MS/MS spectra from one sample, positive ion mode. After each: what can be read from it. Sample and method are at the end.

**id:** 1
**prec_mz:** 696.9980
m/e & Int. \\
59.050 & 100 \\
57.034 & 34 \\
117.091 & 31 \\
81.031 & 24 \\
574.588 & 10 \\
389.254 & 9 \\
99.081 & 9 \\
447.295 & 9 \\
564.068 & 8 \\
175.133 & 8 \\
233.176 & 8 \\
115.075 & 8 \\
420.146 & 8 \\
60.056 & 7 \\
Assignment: Low-mass fragments fit 117.091 C6H13O2+, 99.081 C6H11O+, 59.050 C3H7O+, 57.034 C3H5O+. No formula scored well. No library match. Elutes at 525 s.

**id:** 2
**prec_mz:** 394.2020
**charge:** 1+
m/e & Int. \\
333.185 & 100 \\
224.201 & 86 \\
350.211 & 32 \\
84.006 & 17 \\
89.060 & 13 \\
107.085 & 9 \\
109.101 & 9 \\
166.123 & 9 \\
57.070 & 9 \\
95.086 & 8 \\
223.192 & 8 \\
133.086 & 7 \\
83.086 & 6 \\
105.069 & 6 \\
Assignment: Neutral losses: CO2 to 350.211. Low-mass fragments fit 166.123 C10H16NO+, 133.086 C6H13O3+, 109.101 C8H13+, 107.085 C8H11+, 105.069 C8H9+, 95.086 C7H11+, 89.060 C4H9O2+, 83.086 C6H11+, 57.070 C4H9+. Tentative formulas, best first: C24H28NO4+ (score 0.23, explains 87%); C19H33NNaO4S+ (score 0.09, explains 100%). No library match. Elutes at 386 s.

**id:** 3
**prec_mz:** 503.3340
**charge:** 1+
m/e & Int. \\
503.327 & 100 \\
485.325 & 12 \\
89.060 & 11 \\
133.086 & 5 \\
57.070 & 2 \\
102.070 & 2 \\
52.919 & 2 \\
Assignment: Neutral losses: H2O to 485.325. Tentative formulas, best first: C28H48NaO6+ (score 0.84, explains 79%). The first would be C28H48O6 as [M+Na]+. If C28H48NaO6+: peaks explained: 485.325 C28H46NaO5+, 57.070 C4H9+. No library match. Elutes at 440 s.

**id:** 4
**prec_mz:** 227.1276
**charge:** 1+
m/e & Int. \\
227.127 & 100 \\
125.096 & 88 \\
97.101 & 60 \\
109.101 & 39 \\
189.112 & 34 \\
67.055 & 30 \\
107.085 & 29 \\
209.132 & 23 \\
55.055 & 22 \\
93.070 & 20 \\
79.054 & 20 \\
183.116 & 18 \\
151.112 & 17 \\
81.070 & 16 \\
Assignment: Composition C12H19O4+; not identified further. This scan alone may not settle the call. Elutes at 327 s.
Assigned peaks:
m/z 55.055 C4H7+
m/z 67.055 C5H7+
m/z 79.054 C6H7+
m/z 81.070 C6H9+
m/z 93.070 C7H9+
m/z 97.101 C7H13+
m/z 107.085 C8H11+
m/z 109.101 C8H13+
m/z 125.096 C8H13O+
m/z 151.112 C10H15O+
m/z 189.112 C9H17O4+
m/z 227.127 C12H19O4+ precursor

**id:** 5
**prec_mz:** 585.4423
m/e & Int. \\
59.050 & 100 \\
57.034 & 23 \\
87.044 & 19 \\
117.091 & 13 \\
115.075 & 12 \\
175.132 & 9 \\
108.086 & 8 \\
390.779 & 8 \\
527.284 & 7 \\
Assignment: Low-mass fragments fit 117.091 C6H13O2+, 115.075 C6H11O2+, 87.044 C4H7O2+, 59.050 C3H7O+, 57.034 C3H5O+. Tentative formulas, best first: C39H57N2O2+ (score 0.14, explains 70%). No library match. Elutes at 599 s.

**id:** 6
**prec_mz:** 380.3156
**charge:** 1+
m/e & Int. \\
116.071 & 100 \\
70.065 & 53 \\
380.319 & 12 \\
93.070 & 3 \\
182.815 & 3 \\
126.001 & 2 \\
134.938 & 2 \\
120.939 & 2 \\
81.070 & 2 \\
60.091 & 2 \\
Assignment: Tentatively the lipid FA 18:2 amide of valine (C23H41NO3, [M+H]+). Elutes at 484 s.
Assigned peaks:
m/z 70.065 C4H8N+
m/z 116.071 C5H10NO2+
m/z 380.319 C23H42NO3+ precursor

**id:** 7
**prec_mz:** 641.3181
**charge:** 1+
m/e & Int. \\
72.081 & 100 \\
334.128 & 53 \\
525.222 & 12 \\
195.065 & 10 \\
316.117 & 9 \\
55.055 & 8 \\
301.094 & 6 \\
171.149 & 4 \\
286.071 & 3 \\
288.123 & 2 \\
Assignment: Low-mass fragments fit 72.081 C4H10N+, 55.055 C4H7+. Tentative formulas, best first: C33H45N4O9+ (score 0.13, explains 100%). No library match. Elutes at 290 s.

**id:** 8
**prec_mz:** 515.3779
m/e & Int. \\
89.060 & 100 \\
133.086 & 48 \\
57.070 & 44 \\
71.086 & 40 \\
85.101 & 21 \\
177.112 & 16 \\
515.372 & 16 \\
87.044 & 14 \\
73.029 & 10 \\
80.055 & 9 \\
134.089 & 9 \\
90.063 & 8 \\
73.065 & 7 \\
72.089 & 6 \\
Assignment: Low-mass fragments fit 133.086 C6H13O3+, 89.060 C4H9O2+, 87.044 C4H7O2+, 85.101 C6H13+, 73.065 C4H9O+, 73.029 C3H5O2+, 71.086 C5H11+, 57.070 C4H9+. Possible markers: 133.086 (polyethylene glycol unit), 89.060 (polyethylene glycol unit). No formula scored well. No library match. Elutes at 413 s.

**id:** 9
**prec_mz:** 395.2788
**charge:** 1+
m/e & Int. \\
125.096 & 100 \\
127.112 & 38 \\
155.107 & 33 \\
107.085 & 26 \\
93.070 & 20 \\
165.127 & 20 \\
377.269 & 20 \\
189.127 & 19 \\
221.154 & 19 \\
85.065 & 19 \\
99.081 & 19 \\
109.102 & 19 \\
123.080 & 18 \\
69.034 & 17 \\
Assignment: Composition C23H39O5+; not identified further. This scan alone may not settle the call. Elutes at 286 s.
Assigned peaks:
m/z 69.034 C4H5O+
m/z 85.065 C5H9O+
m/z 93.070 C7H9+
m/z 99.081 C6H11O+
m/z 107.085 C8H11+
m/z 109.102 C8H13+
m/z 123.080 C8H11O+
m/z 125.096 C8H13O+
m/z 127.112 C8H15O+
m/z 155.107 C9H15O2+
m/z 165.127 C11H17O+
m/z 189.127 C13H17O+
m/z 221.154 C14H21O2+
m/z 377.269 C23H37O4+

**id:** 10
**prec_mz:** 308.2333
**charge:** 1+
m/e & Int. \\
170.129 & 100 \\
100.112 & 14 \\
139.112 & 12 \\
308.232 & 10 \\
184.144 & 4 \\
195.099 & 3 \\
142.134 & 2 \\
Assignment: Tentative formulas, best first: C17H30N3O2+ (score 0.86, explains 94%). The first would be C17H29N3O2 as [M+H]+. If C17H30N3O2+: peaks explained: 170.129 C8H16N3O+, 139.112 C9H15O+, 100.112 C6H14N+. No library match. Elutes at 285 s.

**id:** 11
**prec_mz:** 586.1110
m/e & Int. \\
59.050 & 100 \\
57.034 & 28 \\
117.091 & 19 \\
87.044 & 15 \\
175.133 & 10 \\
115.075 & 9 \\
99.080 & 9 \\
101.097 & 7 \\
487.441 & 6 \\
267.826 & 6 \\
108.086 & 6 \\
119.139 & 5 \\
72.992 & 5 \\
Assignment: Low-mass fragments fit 117.091 C6H13O2+, 115.075 C6H11O2+, 101.097 C6H13O+, 99.080 C6H11O+, 87.044 C4H7O2+, 72.992 C2HO3+, 59.050 C3H7O+, 57.034 C3H5O+. Tentative formulas, best first: C16H28NO22+ (score 0.11, explains 80%); C27H25NO12P+ (score 0.09, explains 80%). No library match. Elutes at 599 s.

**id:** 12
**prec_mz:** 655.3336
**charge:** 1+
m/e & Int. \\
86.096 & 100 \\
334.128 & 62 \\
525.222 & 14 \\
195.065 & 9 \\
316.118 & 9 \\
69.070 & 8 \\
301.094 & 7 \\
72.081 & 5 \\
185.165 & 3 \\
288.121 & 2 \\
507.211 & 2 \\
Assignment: Low-mass fragments fit 86.096 C5H12N+, 72.081 C4H10N+, 69.070 C5H9+. Possible markers: 86.096 (leucine or isoleucine immonium). No formula scored well. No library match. Elutes at 298 s.

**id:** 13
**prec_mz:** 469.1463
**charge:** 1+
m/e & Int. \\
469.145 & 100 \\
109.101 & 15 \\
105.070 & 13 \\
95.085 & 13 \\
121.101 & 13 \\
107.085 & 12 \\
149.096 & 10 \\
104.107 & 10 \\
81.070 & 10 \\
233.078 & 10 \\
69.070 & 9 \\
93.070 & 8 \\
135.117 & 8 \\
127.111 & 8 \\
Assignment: Tentative composition C23H26NaO9+. Elutes at 361 s.
Assigned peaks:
m/z 69.070 C5H9+
m/z 81.070 C6H9+
m/z 93.070 C7H9+
m/z 95.085 C7H11+
m/z 105.070 C8H9+
m/z 107.085 C8H11+
m/z 109.101 C8H13+
m/z 121.101 C9H13+
m/z 127.111 C8H15O+
m/z 135.117 C10H15+
m/z 149.096 C10H13O+
m/z 233.078 C11H14NaO4+
m/z 469.145 C23H26NaO9+ precursor

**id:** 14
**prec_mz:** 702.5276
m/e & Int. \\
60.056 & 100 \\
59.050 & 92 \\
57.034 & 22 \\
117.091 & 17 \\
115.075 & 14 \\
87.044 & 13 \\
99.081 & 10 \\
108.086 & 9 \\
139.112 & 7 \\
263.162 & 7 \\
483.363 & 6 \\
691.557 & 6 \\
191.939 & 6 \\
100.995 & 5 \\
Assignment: Low-mass fragments fit 139.112 C9H15O+, 117.091 C6H13O2+, 115.075 C6H11O2+, 99.081 C6H11O+, 87.044 C4H7O2+, 59.050 C3H7O+, 57.034 C3H5O+. No formula scored well. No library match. Elutes at 540 s.

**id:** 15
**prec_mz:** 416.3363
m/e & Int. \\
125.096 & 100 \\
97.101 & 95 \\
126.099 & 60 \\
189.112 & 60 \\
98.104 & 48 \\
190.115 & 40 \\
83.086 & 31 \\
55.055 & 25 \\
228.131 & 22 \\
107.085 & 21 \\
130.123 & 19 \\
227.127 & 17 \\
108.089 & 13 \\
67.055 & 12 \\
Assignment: Low-mass fragments fit 130.123 C7H16NO+, 125.096 C8H13O+, 107.085 C8H11+, 97.101 C7H13+, 83.086 C6H11+, 67.055 C5H7+, 55.055 C4H7+. No formula scored well. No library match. Elutes at 279 s.

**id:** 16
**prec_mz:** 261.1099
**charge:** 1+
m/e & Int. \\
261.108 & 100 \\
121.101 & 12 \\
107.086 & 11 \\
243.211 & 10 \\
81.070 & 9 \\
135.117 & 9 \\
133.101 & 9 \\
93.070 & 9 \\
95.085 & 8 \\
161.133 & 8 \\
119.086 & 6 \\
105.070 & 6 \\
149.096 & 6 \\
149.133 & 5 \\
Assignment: Likely formula C13H18O4 ([M+Na]+, ion C13H18NaO4+). Elutes at 463 s.
Assigned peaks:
m/z 81.070 C6H9+
m/z 93.070 C7H9+
m/z 95.085 C7H11+
m/z 105.070 C8H9+
m/z 107.086 C8H11+
m/z 119.086 C9H11+
m/z 121.101 C9H13+
m/z 133.101 C10H13+
m/z 135.117 C10H15+
m/z 149.096 C10H13O+
m/z 149.133 C11H17+
m/z 261.108 C13H18NaO4+ precursor

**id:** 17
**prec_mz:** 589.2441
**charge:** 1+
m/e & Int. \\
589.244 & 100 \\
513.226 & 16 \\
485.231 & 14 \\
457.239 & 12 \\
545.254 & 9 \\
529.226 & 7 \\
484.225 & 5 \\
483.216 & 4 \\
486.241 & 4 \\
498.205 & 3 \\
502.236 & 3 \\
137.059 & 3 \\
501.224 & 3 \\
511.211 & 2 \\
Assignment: Neutral losses: CO2 to 545.254. No formula scored well. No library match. Elutes at 498 s.

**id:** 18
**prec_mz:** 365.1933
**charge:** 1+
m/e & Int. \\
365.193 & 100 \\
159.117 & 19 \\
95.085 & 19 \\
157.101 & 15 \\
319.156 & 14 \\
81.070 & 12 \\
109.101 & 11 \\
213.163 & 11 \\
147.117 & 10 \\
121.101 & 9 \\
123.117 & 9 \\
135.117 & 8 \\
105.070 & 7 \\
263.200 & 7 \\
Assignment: Tentative composition C18H30NaO6+. The call may need more than this one scan. Elutes at 458 s.
Assigned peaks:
m/z 81.070 C6H9+
m/z 95.085 C7H11+
m/z 105.070 C8H9+
m/z 109.101 C8H13+
m/z 121.101 C9H13+
m/z 123.117 C9H15+
m/z 135.117 C10H15+
m/z 147.117 C11H15+
m/z 157.101 C12H13+
m/z 159.117 C12H15+
m/z 213.163 C16H21+
m/z 263.200 C17H27O2+
m/z 365.193 C18H30NaO6+ precursor

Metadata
Source given for the study: environmental samples
Mass spectrometer: Q Exactive
Method: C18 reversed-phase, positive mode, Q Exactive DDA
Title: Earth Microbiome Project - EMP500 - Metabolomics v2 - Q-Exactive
